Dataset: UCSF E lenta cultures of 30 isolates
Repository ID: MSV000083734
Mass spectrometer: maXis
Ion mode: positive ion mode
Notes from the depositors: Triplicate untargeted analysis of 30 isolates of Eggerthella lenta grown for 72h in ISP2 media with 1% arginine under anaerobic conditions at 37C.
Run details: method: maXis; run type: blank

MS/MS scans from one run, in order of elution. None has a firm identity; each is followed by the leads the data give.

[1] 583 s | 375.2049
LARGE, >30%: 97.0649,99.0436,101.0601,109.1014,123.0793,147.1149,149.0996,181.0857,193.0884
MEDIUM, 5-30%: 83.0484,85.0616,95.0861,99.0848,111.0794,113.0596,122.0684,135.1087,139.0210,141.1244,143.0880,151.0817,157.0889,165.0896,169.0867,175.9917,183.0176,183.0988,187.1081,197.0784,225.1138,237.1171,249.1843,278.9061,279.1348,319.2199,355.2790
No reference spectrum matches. No confident formula. Fragments with one fitting formula: 109.1014 C8H13+, 95.0861 C7H11+.

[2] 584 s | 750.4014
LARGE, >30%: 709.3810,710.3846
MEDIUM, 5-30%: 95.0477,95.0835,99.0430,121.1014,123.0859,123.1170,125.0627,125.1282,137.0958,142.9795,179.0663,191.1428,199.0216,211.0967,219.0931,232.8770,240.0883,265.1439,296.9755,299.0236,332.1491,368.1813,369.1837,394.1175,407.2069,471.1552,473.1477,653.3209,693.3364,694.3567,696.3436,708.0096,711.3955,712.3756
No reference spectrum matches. No confident formula. Fragments with one fitting formula: 123.1170 C9H15+, 121.1014 C9H13+.

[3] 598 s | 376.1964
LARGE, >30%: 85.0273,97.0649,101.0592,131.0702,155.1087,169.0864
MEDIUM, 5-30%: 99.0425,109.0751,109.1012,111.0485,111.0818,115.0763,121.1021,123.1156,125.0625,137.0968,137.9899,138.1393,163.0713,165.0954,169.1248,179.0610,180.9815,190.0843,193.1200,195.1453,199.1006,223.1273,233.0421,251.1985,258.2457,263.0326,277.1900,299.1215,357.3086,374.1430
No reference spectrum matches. No confident formula. Fragments with one fitting formula: 137.0968 C9H13O+, 121.1021 C9H13+, 115.0763 C6H11O2+, 109.1012 C8H13+.
